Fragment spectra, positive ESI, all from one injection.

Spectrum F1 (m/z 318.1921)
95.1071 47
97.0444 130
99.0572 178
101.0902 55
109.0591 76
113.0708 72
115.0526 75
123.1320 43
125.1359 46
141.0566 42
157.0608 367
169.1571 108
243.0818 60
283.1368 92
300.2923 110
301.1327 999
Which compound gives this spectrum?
The ion is C15H28NO6+. A better scan would help confirm this. Some main peaks are unassigned, so the spectrum may be mixed. Observed at 522 s.

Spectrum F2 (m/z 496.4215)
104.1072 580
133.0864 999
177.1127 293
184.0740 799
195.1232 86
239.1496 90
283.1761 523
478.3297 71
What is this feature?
By mass alone: 133.0864 C6H13O3+, 104.1072 C5H14NO+. Possible markers: 133.0864 (polyethylene glycol unit), 104.1072 (choline). Observed at 522 s.

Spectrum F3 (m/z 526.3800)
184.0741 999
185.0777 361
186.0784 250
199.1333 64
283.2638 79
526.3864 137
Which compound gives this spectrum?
Tentative composition C26H55NO7P+. What was isolated is the M+2 isotope of that ion. Estimated probability 0.68. Observed at 526 s.

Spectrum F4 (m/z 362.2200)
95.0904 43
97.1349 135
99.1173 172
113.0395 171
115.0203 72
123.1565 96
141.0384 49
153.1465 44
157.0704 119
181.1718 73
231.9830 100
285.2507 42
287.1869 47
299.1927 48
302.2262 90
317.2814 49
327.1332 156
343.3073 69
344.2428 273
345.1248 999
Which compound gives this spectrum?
By mass alone: 113.0395 C9H5+, 99.1173 C7H15+. Observed at 530 s.

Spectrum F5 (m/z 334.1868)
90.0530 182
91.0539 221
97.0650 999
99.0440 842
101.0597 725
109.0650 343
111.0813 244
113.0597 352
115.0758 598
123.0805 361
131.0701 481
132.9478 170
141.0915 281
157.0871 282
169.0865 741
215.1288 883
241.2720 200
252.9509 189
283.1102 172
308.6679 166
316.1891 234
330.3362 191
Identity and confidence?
C15H28NO7+; most likely C15H24O7 as [M+NH4]+. No structure assigned. A better scan would help confirm this. Estimated probability 0.71. Observed at 530 s.
Peaks: 91.0539 C7H7+; 97.0650 C6H9O+; 99.0440 C5H7O2+; 101.0597 C5H9O2+; 109.0650 C7H9O+; 111.0813 C7H11O+; 113.0597 C6H9O2+; 115.0758 C6H11O2+; 123.0805 C8H11O+; 131.0701 C6H11O3+; 141.0915 C8H13O2+; 157.0871 C8H13O3+; 169.0865 C9H13O3+; 215.1288 C11H19O4+

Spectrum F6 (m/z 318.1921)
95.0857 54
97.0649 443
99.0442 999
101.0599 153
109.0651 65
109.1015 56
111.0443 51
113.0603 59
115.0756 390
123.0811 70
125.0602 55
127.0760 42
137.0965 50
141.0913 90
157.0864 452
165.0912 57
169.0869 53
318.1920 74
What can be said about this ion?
C15H28NO6+; most likely C15H24O6 as [M+NH4]+. No structure assigned. Estimated probability 0.87. Observed at 537 s.
Peaks: 95.0857 C7H11+; 97.0649 C6H9O+; 99.0442 C5H7O2+; 101.0599 C5H9O2+; 109.0651 C7H9O+; 109.1015 C8H13+; 111.0443 C6H7O2+; 113.0603 C6H9O2+; 115.0756 C6H11O2+; 123.0811 C8H11O+; 125.0602 C7H9O2+; 127.0760 C7H11O2+; 137.0965 C9H13O+; 141.0913 C8H13O2+; 157.0864 C8H13O3+; 165.0912 C10H13O2+; 169.0869 C9H13O3+; 318.1920 precursor
Possible structures for C15H24O6 [M+NH4]+ (probability): CC=COC1C(C2COC(C)(C)O2)OC2OC(C)(C)OC21: 0.11; other: 0.89

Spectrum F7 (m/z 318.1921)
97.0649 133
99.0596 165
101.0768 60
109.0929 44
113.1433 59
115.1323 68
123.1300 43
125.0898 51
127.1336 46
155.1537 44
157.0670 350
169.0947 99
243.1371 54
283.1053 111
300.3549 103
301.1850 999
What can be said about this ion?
The ion is C15H28NO6+. A better scan would help confirm this. Some main peaks are unassigned, so the spectrum may be mixed. Observed at 537 s.

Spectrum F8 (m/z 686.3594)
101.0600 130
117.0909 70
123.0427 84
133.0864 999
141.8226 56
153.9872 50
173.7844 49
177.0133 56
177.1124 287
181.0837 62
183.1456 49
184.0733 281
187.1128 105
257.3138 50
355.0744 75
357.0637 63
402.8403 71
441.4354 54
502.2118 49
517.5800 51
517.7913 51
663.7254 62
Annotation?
By mass alone: 133.0864 C6H13O3+, 101.0600 C5H9O2+. Possible markers: 133.0864 (polyethylene glycol unit). Observed at 538 s.

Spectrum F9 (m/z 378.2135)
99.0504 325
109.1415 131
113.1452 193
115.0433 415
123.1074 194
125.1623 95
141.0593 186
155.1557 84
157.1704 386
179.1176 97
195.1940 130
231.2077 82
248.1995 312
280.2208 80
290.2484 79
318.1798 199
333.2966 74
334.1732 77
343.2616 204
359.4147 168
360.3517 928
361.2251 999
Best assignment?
By mass alone: 157.1704 C9H21N2+. Observed at 542 s.

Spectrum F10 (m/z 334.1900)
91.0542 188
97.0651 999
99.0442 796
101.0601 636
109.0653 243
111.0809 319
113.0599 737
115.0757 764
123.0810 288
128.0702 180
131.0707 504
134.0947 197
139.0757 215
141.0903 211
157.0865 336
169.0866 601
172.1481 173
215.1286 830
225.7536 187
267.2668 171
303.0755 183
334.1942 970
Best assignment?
By mass alone: 157.0865 C8H13O3+, 131.0707 C6H11O3+, 123.0810 C8H11O+, 115.0757 C6H11O2+, 113.0599 C6H9O2+, 111.0809 C7H11O+, 109.0653 C7H9O+, 101.0601 C5H9O2+, 99.0442 C5H7O2+, 97.0651 C6H9O+, 91.0542 C7H7+. Possible markers: 91.0542 (benzyl or tropylium). Observed at 542 s.

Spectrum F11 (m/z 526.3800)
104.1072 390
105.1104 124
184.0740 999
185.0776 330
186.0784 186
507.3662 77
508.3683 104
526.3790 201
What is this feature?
Tentative composition C26H55NO7P+. What was isolated is the M+2 isotope of that ion. Estimated probability 0.87. Observed at 545 s.

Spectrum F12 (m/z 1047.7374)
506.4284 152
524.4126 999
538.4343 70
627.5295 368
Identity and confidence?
The ion is C52H109N2O14P2+. A better scan would help confirm this. Some main peaks are unassigned, so the spectrum may be mixed. Observed at 547 s.

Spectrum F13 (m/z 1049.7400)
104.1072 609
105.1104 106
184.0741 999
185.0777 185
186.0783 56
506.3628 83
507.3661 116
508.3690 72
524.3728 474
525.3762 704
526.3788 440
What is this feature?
Tentative composition C52H109N2O14P2+. What was isolated is the M+2 isotope of that ion. Observed at 549 s.

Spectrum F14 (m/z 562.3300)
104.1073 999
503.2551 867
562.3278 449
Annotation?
A weak lead: LPC 18:0, C26H54NO7P, [M+K]+. Estimated probability 0.55. Observed at 551 s.
Peaks: 104.1073 C5H14NO+; 503.2551 C23H45KO7P+ (C3H9N lost); 562.3278 precursor

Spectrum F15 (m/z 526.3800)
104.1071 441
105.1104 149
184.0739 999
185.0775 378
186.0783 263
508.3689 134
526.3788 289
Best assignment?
Tentative composition C26H55NO7P+. Likely class: Glycerophospholipids. What was isolated is the M+2 isotope of that ion. Estimated probability 0.88. Observed at 553 s.

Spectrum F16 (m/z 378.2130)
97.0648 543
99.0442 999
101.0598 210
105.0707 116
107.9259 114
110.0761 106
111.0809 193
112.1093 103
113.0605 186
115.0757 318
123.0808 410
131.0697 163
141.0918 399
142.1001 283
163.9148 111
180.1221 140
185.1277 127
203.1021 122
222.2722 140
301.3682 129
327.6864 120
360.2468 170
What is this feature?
Tentative composition C17H32NO8+. The call may need more than this one scan. Estimated probability 0.59. Observed at 556 s.
Peaks: 97.0648 C6H9O+; 99.0442 C5H7O2+; 101.0598 C5H9O2+; 105.0707 C8H9+; 111.0809 C7H11O+; 113.0605 C6H9O2+; 115.0757 C6H11O2+; 123.0808 C8H11O+; 131.0697 C6H11O3+; 141.0918 C8H13O2+

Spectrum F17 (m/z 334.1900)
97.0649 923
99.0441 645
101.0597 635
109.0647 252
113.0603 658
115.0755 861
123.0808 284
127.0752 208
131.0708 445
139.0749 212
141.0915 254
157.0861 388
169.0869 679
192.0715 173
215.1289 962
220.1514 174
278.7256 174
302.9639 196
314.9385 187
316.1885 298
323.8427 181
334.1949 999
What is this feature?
By mass alone: 169.0869 C9H13O3+, 141.0915 C8H13O2+, 131.0708 C6H11O3+, 123.0808 C8H11O+, 115.0755 C6H11O2+, 113.0603 C6H9O2+, 97.0649 C6H9O+. Observed at 558 s.

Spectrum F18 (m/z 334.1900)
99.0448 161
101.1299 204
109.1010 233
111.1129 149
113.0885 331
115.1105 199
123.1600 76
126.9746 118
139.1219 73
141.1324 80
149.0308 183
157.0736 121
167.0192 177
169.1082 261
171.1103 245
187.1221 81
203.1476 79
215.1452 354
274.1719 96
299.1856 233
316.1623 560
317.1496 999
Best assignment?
By mass alone: 169.1082 C7H13N4O+, 109.1010 C8H13+, 99.0448 C5H7O2+. Observed at 558 s.

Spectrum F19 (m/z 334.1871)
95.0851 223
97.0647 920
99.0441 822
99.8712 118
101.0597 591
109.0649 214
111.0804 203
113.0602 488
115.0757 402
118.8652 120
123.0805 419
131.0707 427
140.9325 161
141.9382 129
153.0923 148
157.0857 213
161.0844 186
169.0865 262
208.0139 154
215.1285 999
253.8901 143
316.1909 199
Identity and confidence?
Tentative composition C15H28NO7+. The call may need more than this one scan. Estimated probability 0.79. Observed at 565 s.
Peaks: 95.0851 C7H11+; 97.0647 C6H9O+; 99.0441 C5H7O2+; 101.0597 C5H9O2+; 109.0649 C7H9O+; 111.0804 C7H11O+; 113.0602 C6H9O2+; 115.0757 C6H11O2+; 123.0805 C8H11O+; 131.0707 C6H11O3+; 153.0923 C9H13O2+; 157.0857 C8H13O3+; 161.0844 C10H11NO+•; 169.0865 C9H13O3+; 215.1285 C11H19O4+

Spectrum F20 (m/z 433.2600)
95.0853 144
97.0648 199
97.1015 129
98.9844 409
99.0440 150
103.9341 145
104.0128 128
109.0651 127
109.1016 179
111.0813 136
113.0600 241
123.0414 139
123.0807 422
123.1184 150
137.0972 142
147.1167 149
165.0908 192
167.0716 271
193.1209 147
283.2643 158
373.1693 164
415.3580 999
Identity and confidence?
Tentative composition C25H37O6+. Observed at 569 s.

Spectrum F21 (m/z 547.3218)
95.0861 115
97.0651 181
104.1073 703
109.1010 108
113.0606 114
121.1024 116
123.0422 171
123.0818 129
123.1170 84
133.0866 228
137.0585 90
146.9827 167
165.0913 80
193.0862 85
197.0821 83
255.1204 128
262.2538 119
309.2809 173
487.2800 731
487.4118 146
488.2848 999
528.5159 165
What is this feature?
By mass alone: 133.0866 C6H13O3+, 123.1170 C9H15+, 113.0606 C6H9O2+, 109.1010 C8H13+, 104.1073 C5H14NO+, 97.0651 C6H9O+, 95.0861 C7H11+. Possible markers: 133.0866 (polyethylene glycol unit), 104.1073 (choline). Observed at 572 s.

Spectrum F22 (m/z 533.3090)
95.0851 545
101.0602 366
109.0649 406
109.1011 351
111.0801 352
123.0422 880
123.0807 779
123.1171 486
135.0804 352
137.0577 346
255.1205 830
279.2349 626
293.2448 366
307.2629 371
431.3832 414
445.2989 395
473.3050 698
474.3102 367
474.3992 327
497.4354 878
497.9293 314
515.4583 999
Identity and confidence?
Tentative composition C30H45O8+. A better scan would help confirm this. Observed at 573 s.

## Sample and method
Mass spectrometer: LTQ Velos ETD
Method: LC-MS/MS lipidomics, positive mode
Run type: pooled QC
Study: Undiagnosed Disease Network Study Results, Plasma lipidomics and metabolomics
Tags: metabolomics, lipidomics, rare disease, undiagnosed diseases, plasma
